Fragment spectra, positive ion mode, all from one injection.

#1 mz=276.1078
81.034=69 [C5H5O+] / 84.081=84 [C5H10N+] / 126.055=201 [C6H8NO2+] / 138.055=1000 [C7H8NO2+] / 139.059=118
144.066=191 [C6H10NO3+] / 168.066=185 [C8H10NO3+] / 186.077=69 [C8H12NO4+ loss of C3H6O3] / 197.891=105 / 253.881=74
Annotation?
[M+H-H2O]+ of C11H19NO8, probably N-Acetylmuramic Acid, CC(=O)NC1C(O)OC(CO)C(O)C1OC(C)C(=O)O. Likely class: Organooxygen compounds. Confidence 0.71. RT = 33 s.
Structure candidates, most likely first: N-Acetylmuramic Acid, CC(=O)NC1C(O)OC(CO)C(O)C1OC(C)C(=O)O as [M+H-H2O]+ (0.71) | CC(O)=NC1C2OCC(O2)C(O)C1OC(C)C(=O)O as [M+H]+ (0.13) | something else (0.16)

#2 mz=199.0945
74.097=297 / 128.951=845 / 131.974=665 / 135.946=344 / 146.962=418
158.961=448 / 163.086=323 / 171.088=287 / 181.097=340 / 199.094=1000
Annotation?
By mass alone: 171.088 C6H11N4O2+. Formula: undetermined. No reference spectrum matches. RT = 28 s

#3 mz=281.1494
72.081=564 [C4H10N+] / 119.049=58 [C8H7O+] / 120.081=70 [C8H10N+] / 121.065=45 [C8H9O+] / 136.076=1000 [C8H10NO+]
137.079=119 / 182.082=121 [C9H12NO3+ loss of C5H9NO] / 235.144=40 [C13H19N2O2+ loss of CH2O2] / 281.150=123 [C14H21N2O4+ (precursor)]
Annotation?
[M+H]+ of C14H20N2O4; a weak lead is Val-Tyr, CC(C)C(N)C(=O)NC(Cc1ccc(O)cc1)C(=O)O or something close to it. Likely class: Carboxylic acids and derivatives. Confidence 0.69. RT = 37 s.
Structure candidates for C14H20N2O4 [M+H]+, most likely first: Val-Tyr, CC(C)C(N)C(=O)NC(Cc1ccc(O)cc1)C(=O)O (0.22) | Tyrosyl-Valine, CC(C)C(NC(=O)C(N)Cc1ccc(O)cc1)C(=O)O (0.05) | something else (0.73)

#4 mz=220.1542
60.045=1000 [C2H6NO+] / 70.065=243 [C4H8N+] / 86.096=913 [C5H12N+] / 90.977=313 / 132.102=715 [C6H14NO2+ loss of C4H8O2]
141.055=454 / 167.071=244 / 173.128=623 / 174.132=230 / 185.081=289
Identity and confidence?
Likely formula C10H21NO4 ([M+H]+, ion C10H22NO4+). Confidence 0.89. RT = 29 s

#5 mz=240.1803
89.060=638 [C4H9O2+] / 107.070=51 [C4H11O3+ from *OCCOCCO] / 133.086=324 / 151.096=64 [C6H15O4+ from *OCCOCCOCCO] / 177.112=64 [C8H17O4+ loss of C2H9NO]
195.123=1000 [C8H19O5+ loss of C2H7N] / 196.126=95
Best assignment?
[M+NH4]+ of C10H22O5, probably 3,6,9,12-Tetraoxatetradecan-1-ol, CCOCCOCCOCCOCCO. Likely class: Organooxygen compounds. Confidence 0.72. RT = 34 s.
Structure candidates for C10H22O5 [M+NH4]+, most likely first: 3,6,9,12-Tetraoxatetradecan-1-ol, CCOCCOCCOCCOCCO (0.72) | something else (0.28)

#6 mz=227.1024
70.065=1000 [C4H8N+] / 84.044=221 [C4H6NO+] / 112.087=163 / 113.964=82 / 163.941=86
181.097=517 [C9H13N2O2+ loss of CH2O2] / 191.118=120 / 209.092=521 [C10H13N2O3+ loss of H2O] / 209.128=274 / 227.103=204 [C10H15N2O4+ (precursor)]
Identity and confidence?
Likely Cyclo(Pro-Glu), O=C(O)CCC1NC(=O)C2CCCN2C1=O or a close isomer (C10H14N2O4, [M+H]+). Likely class: Carboxylic acids and derivatives. Confidence 0.72. RT = 31 s.
Structure candidates for C10H14N2O4 [M+H]+, most likely first: Cyclo(Pro-Glu), O=C(O)CCC1NC(=O)C2CCCN2C1=O (0.72) | something else (0.28)

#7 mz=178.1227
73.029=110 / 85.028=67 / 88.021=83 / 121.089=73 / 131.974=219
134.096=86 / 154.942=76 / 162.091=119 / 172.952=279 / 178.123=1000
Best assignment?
The ion is C11H16NO+. This scan alone may not settle the call. RT = 31 s

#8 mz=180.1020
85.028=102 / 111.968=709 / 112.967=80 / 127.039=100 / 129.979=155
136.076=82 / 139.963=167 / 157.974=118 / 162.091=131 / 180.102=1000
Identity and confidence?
The ion is C10H14NO2+. This scan alone may not settle the call. RT = 29 s

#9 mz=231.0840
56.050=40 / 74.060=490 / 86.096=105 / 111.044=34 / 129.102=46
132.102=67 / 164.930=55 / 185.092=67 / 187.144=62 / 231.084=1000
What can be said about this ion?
By mass alone: 74.060 C3H8NO+, 56.050 C3H6N+. Formula: undetermined. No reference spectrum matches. RT = 36 s

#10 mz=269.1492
55.055=48 [C4H7+] / 69.045=171 [C3H5N2+] / 70.065=20 [C4H8N+] / 101.060=69 [C5H9O2+] / 102.920=19
169.097=227 [C8H13N2O2+] / 170.057=22 / 211.108=82 [C10H15N2O3+ loss of C3H6O] / 238.267=20 / 269.149=1000 [C13H21N2O4+ (precursor)]
Best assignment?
Best ion formula, uncertain: C13H21N2O4+. Another ion of the same compound would help confirm this. Confidence 0.78. RT = 32 s

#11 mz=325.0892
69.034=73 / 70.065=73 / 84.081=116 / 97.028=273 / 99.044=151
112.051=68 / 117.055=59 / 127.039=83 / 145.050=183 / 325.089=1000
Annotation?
By mass alone: 145.050 C6H9O4+, 127.039 C6H7O3+, 117.055 C5H9O3+, 112.051 C4H6N3O+, 99.044 C5H7O2+, 97.028 C5H5O2+, 84.081 C5H10N+, 70.065 C4H8N+, 69.034 C4H5O+. Commonly read as 84.081 (lysine or pipecolate immonium), 70.065 (proline immonium), though other structures fit. Formula candidates: C11H13N6O6+, score 0.22. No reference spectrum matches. RT = 29 s

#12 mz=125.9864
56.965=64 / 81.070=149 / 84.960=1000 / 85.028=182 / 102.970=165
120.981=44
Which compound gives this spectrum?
Likely calcium adduct ion: CaC3H4NO2+. Confidence 0.65. RT = 37 s

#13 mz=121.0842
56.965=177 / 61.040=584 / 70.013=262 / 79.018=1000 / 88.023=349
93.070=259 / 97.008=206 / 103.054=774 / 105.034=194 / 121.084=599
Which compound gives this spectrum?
Best ion formula, uncertain: C8H10N+. What was isolated is the M+1 isotope of that ion. RT = 32 s

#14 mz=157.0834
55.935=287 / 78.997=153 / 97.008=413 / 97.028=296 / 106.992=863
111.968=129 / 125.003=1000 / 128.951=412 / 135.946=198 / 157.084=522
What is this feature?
Best ion formula, uncertain: C6H14NaO3+. Another ion of the same compound would help confirm this. Some main peaks are unassigned, so the spectrum may be mixed. RT = 38 s

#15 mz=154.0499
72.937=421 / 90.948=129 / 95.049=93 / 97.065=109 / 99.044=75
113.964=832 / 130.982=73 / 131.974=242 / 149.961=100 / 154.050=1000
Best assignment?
Best ion formula, uncertain: C7H8NO3+. This scan alone may not settle the call. Some main peaks are unassigned, so the spectrum may be mixed. RT = 36 s

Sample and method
Species: Homo sapiens
Instrument: Q Exactive
Preparation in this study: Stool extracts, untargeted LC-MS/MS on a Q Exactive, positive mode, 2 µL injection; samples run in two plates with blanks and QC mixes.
Method: positive mode, Q Exactive
Material: stool
Clinical group: schizophrenia
Dataset: Schizophrenia and aging study
